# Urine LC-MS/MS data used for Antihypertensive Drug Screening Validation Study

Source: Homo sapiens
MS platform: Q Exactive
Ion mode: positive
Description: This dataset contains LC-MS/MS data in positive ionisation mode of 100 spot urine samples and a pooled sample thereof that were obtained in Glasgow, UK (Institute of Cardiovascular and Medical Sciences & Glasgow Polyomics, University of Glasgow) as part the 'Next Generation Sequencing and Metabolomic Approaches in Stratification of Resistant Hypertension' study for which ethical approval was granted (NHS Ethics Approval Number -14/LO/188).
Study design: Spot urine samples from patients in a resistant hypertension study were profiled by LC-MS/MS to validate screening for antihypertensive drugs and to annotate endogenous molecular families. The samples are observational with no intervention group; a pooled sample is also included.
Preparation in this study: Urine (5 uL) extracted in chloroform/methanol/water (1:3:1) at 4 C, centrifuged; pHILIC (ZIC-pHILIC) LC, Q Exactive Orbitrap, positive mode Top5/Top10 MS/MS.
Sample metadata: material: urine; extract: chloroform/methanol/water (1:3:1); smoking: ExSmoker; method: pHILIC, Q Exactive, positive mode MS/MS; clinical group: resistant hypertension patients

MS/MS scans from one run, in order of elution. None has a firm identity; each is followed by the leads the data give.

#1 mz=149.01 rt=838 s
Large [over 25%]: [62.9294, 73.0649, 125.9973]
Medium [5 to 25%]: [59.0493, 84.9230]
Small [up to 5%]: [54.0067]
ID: No annotation.

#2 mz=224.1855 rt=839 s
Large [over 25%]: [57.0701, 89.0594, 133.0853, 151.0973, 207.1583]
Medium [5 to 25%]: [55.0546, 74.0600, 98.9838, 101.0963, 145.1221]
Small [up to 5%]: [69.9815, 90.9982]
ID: Not annotated.

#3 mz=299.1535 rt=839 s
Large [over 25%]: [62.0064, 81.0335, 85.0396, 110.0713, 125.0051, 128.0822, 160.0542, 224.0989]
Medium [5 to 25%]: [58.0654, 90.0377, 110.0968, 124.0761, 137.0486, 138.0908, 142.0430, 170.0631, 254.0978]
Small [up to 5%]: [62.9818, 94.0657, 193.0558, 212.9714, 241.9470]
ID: Low-mass fragments fit 128.0822 C5H10N3O+, 124.0761 C7H10NO+, 110.0968 C7H12N+, 110.0713 C5H8N3+, 85.0396 C3H5N2O+, 81.0335 C5H5O+, 58.0654 C3H8N+. Often a marker: 110.0713 (histidine immonium); isomers are possible.

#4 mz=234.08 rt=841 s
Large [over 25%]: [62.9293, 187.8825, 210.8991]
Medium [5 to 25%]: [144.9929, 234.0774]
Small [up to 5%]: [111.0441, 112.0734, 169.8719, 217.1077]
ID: Reads as inorganic or metal-containing ion.

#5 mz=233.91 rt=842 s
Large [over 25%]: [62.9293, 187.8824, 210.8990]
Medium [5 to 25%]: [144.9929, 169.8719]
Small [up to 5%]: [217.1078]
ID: Reads as inorganic or metal-containing ion.

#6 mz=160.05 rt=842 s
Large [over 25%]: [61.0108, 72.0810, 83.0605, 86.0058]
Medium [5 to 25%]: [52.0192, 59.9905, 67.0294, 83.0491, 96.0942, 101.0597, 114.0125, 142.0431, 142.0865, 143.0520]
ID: Low-mass fragments fit 83.0605 C4H7N2+, 83.0491 C5H7O+, 67.0294 C3H3N2+.

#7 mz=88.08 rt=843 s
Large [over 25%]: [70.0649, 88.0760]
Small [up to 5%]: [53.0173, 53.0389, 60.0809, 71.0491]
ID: Not annotated.

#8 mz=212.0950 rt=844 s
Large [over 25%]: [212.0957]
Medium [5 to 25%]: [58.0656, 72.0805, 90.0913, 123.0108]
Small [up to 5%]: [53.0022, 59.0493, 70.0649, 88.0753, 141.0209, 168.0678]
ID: Low-mass fragments fit 90.0913 C4H12NO+, 88.0753 C4H10NO+, 72.0805 C4H10N+, 70.0649 C4H8N+, 59.0493 C3H7O+.
